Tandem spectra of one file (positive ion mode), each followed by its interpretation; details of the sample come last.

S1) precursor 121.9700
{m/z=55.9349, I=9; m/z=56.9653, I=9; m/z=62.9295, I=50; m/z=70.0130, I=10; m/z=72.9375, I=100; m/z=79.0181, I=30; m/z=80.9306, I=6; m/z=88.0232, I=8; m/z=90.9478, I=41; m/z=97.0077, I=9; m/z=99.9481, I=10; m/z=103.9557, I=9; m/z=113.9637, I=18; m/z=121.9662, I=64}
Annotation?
Likely inorganic or metal-containing ion. Observed at 12.1 min.

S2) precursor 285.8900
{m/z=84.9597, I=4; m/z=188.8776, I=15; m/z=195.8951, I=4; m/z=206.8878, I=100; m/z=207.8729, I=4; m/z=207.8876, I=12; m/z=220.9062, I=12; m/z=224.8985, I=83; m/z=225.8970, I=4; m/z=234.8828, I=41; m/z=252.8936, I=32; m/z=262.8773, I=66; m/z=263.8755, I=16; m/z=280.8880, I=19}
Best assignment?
Likely inorganic or metal-containing ion. Observed at 12.1 min.

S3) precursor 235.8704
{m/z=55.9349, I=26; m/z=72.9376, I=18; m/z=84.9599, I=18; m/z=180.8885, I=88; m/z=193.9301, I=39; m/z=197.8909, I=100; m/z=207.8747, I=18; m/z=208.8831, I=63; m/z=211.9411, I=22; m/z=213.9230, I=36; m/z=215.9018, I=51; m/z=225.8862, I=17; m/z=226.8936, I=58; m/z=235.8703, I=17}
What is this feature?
Likely inorganic or metal-containing ion. Observed at 12.1 min.

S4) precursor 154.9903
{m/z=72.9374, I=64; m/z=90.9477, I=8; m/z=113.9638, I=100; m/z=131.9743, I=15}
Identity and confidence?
Likely inorganic or metal-containing ion. Observed at 12.1 min.

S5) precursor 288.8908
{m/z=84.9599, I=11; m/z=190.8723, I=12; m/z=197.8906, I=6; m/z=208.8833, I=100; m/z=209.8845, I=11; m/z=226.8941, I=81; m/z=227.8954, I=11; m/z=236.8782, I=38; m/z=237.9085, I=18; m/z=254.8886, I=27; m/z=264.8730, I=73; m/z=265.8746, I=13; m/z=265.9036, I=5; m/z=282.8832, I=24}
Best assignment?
Likely inorganic or metal-containing ion. Observed at 12.1 min.

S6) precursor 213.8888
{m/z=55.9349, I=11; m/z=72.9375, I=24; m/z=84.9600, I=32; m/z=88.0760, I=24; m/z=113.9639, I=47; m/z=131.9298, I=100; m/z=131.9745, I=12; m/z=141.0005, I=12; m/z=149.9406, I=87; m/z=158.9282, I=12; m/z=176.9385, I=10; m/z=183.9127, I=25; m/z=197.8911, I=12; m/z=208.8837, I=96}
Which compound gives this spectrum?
Likely inorganic or metal-containing ion. Observed at 12.1 min.

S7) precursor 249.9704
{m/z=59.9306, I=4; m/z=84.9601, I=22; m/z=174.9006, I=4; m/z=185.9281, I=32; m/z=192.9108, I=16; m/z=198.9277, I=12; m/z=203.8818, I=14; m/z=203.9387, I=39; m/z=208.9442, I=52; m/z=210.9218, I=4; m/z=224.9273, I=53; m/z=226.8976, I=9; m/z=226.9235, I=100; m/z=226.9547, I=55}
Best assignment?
Likely inorganic or metal-containing ion. Observed at 12.1 min.

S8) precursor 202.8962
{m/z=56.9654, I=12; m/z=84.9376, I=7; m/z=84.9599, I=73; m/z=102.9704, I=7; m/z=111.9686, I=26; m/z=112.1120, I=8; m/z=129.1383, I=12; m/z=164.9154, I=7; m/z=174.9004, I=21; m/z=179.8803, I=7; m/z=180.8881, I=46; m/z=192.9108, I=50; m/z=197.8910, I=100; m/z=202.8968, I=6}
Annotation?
Likely inorganic or metal-containing ion. Observed at 12.1 min.

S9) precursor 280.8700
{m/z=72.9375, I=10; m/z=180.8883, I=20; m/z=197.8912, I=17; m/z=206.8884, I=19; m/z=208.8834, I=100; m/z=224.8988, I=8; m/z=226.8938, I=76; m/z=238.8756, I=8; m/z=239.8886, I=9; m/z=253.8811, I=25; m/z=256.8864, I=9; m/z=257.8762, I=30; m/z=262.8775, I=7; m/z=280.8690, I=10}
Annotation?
Likely inorganic or metal-containing ion. Observed at 12.1 min.

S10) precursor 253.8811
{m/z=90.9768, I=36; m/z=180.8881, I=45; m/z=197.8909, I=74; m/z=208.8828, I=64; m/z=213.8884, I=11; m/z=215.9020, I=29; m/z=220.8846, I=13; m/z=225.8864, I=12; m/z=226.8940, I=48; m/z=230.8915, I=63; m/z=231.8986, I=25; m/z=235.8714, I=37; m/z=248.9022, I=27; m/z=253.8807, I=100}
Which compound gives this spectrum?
Likely inorganic or metal-containing ion. Observed at 12.1 min.

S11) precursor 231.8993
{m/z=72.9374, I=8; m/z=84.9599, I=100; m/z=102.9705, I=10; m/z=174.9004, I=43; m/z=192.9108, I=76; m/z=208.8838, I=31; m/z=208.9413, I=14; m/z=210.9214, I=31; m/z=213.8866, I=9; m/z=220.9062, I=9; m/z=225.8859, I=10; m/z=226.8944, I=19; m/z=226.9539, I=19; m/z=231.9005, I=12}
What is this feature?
Likely inorganic or metal-containing ion. Observed at 12.1 min.

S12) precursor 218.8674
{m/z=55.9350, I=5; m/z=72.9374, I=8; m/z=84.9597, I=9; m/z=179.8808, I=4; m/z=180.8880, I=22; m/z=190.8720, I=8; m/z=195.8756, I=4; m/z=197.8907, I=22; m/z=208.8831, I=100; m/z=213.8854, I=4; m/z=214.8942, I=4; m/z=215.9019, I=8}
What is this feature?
Likely inorganic or metal-containing ion. Observed at 12.2 min.

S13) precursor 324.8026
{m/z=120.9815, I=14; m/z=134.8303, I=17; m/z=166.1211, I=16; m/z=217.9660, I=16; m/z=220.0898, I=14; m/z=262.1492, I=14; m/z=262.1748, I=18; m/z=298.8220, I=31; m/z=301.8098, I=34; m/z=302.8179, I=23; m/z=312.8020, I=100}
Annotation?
Likely inorganic or metal-containing ion. Observed at 12.3 min.

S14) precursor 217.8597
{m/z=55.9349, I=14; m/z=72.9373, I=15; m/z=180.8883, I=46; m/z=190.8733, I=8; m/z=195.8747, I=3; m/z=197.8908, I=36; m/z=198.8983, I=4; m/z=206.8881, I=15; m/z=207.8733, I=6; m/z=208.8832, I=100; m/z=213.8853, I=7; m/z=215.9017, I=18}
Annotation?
Likely inorganic or metal-containing ion. Observed at 12.3 min.

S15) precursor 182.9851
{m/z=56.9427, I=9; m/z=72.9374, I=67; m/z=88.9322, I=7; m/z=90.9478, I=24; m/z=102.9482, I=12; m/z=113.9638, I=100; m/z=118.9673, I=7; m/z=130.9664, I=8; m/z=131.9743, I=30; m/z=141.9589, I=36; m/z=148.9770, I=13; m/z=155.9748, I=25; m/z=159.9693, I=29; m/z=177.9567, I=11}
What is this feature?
Likely inorganic or metal-containing ion. Observed at 12.3 min.

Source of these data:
Instrument: Q Exactive
Sample: run type: blank
Dataset: ABX 3D Mouse Plates 22-28
